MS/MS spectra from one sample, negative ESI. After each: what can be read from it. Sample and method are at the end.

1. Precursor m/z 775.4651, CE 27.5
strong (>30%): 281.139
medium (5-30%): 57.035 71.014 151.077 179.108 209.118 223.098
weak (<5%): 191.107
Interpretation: Fragments with one fitting formula: 151.077 C9H11O2-, 71.014 C3H3O2-, 57.035 C3H5O-.

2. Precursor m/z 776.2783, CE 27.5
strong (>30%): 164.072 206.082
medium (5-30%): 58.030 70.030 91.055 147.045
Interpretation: Fragments with one fitting formula: 91.055 C7H7-, 70.030 C3H4NO-, 58.030 C2H4NO-.

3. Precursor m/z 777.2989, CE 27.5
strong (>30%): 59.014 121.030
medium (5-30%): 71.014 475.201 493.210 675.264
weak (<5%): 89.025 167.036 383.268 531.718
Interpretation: Fragments with one fitting formula: 71.014 C3H3O2-, 59.014 C2H3O2-.

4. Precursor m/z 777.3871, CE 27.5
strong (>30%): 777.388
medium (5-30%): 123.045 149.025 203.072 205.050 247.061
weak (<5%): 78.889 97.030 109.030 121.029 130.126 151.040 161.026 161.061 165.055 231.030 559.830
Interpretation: Fragments with one fitting formula: 151.040 C8H7O3-, 123.045 C7H7O2-, 121.029 C7H5O2-, 109.030 C6H5O2-, 97.030 C5H5O2-.

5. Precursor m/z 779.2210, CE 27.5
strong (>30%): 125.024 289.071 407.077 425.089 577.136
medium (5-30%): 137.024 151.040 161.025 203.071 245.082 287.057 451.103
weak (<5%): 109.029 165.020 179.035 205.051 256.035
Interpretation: Fragments with one fitting formula: 151.040 C8H7O3-, 125.024 C6H5O3-.

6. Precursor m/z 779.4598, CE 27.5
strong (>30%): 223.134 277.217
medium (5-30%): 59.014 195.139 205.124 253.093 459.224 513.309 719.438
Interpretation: Mass differences fit C2H4O2 to 719.438. Fragments with one fitting formula: 59.014 C2H3O2-.

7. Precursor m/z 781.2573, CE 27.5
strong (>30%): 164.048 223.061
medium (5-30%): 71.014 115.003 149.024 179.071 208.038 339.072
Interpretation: Fragments with one fitting formula: 149.024 C8H5O3-, 115.003 C4H3O4-, 71.014 C3H3O2-.

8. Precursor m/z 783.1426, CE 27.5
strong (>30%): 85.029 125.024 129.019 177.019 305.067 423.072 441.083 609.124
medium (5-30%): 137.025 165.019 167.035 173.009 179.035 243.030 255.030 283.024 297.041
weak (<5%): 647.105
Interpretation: Fragments with one fitting formula: 173.009 C6H5O6-, 129.019 C5H5O4-, 125.024 C6H5O3-, 85.029 C4H5O2-.

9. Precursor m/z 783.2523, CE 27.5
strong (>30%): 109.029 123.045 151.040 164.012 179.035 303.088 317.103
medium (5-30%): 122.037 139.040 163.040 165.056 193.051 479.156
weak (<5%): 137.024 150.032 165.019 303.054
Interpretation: Fragments with one fitting formula: 139.040 C7H7O3-, 123.045 C7H7O2-, 109.029 C6H5O2-.

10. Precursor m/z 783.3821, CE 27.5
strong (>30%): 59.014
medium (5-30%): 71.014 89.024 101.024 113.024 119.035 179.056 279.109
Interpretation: Tentative composition C39H59O16-. Confidence 0.88.
Assigned peaks: m/z 59.014 C2H3O2-; m/z 71.014 C3H3O2-; m/z 89.024 C3H5O3-; m/z 101.024 C4H5O3-; m/z 113.024 C5H5O3-; m/z 119.035 C4H7O4-; m/z 179.056 C6H11O6-; m/z 279.109 C11H19O8-

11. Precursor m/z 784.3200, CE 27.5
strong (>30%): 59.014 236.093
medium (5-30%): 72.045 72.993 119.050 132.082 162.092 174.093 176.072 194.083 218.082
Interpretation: Fragments with one fitting formula: 132.082 C9H10N-, 72.993 C2HO3-, 72.045 C3H6NO-, 59.014 C2H3O2-.

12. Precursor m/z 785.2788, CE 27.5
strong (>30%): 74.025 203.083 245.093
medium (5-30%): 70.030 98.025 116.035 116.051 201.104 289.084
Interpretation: Fragments with one fitting formula: 116.051 C8H6N-, 116.035 C4H6NO3-, 98.025 C4H4NO2-, 74.025 C2H4NO2-, 70.030 C3H4NO-. Often a marker: 74.025 (glycinate); isomers are possible.

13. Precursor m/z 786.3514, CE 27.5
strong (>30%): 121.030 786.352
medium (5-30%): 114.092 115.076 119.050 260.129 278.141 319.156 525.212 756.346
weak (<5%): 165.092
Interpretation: Fragments with one fitting formula: 115.076 C6H11O2-, 114.092 C6H12NO-.

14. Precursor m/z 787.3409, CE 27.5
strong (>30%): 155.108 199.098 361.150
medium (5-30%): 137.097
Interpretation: Fragments with one fitting formula: 155.108 C9H15O2-, 137.097 C9H13O-.

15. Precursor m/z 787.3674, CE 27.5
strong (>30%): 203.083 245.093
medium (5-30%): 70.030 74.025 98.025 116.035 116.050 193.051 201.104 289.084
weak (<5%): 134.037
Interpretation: Fragments with one fitting formula: 116.035 C4H6NO3-, 98.025 C4H4NO2-, 74.025 C2H4NO2-, 70.030 C3H4NO-. Often a marker: 74.025 (glycinate); isomers are possible.

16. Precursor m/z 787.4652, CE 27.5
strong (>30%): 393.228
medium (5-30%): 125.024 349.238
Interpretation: Tentative composition C44H67O12-. Confidence 0.51.
Assigned peaks: m/z 125.024 C6H5O3-; m/z 349.238 C21H33O4-; m/z 393.228 C22H33O6-

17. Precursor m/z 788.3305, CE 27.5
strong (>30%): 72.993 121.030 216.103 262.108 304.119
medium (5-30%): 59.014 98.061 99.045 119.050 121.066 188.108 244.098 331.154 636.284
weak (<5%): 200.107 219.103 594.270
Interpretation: Tentative composition C43H50NO13-. Confidence 0.58.
Assigned peaks: m/z 59.014 C2H3O2-; m/z 72.993 C2HO3-; m/z 98.061 C5H8NO-; m/z 99.045 C5H7O2-; m/z 119.050 C8H7O-; m/z 121.030 C7H5O2-; m/z 121.066 C8H9O-; m/z 188.108 C12H14NO-; m/z 216.103 C13H14NO2-; m/z 219.103 C13H15O3-; m/z 244.098 C14H14NO3-; m/z 262.108 C14H16NO4-; m/z 304.119 C16H18NO5-; m/z 594.270 C33H40NO9- loss of C10H10O4
Ranked candidates for C43H51NO13 [M-H]-: 10-Deacetyltaxol B, CC=C(C)C(=O)NC(c1ccccc1)C(O)C(=O)OC1CC2(O)C(OC(=O)c3ccccc3)C3C4(OC(C)=O)COC4CC(O)C3(C)C(=O)C(O)C(=C1C)C2(C)C, p=0.14; something else, p=0.86

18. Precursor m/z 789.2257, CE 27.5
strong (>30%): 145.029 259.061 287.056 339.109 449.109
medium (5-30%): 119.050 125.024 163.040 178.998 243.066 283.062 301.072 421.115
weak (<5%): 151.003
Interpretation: Tentative composition C37H41O19-. Confidence 0.60.
Assigned peaks: m/z 119.050 C8H7O-; m/z 125.024 C6H5O3-; m/z 145.029 C9H5O2-; m/z 163.040 C9H7O3-; m/z 243.066 C14H11O4-; m/z 259.061 C14H11O5-; m/z 283.062 C16H11O5-; m/z 287.056 C15H11O6-; m/z 301.072 C16H13O6-; m/z 339.109 C16H19O8-; m/z 421.115 C20H21O10-; m/z 449.109 C21H21O11-

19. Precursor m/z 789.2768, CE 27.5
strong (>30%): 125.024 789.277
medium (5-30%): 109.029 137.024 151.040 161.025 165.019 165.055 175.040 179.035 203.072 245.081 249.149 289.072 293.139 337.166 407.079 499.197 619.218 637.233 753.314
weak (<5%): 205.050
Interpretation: Fragments with one fitting formula: 151.040 C8H7O3-, 137.024 C7H5O3-, 125.024 C6H5O3-, 109.029 C6H5O2-.

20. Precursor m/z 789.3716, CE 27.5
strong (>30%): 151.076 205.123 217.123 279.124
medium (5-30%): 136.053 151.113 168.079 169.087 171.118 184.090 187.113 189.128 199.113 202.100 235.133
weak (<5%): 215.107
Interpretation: Fragments with one fitting formula: 171.118 C13H15-, 151.113 C10H15O-, 151.076 C9H11O2-.

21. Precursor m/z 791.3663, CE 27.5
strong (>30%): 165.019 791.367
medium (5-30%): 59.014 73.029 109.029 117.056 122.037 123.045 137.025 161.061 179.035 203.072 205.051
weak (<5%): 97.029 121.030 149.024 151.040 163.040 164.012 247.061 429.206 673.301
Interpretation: Fragments with one fitting formula: 123.045 C7H7O2-, 117.056 C5H9O3-, 109.029 C6H5O2-, 97.029 C5H5O2-, 73.029 C3H5O2-, 59.014 C2H3O2-.

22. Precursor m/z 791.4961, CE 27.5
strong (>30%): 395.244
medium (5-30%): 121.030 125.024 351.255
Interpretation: Tentative composition C44H71O12-. Confidence 0.73.
Assigned peaks: m/z 121.030 C7H5O2-; m/z 125.024 C6H5O3-; m/z 351.255 C21H35O4-; m/z 395.244 C22H35O6-

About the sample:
Source given for the study: Taxus wallichiana var. chinensis
Acquired on: Q Exactive
Dataset: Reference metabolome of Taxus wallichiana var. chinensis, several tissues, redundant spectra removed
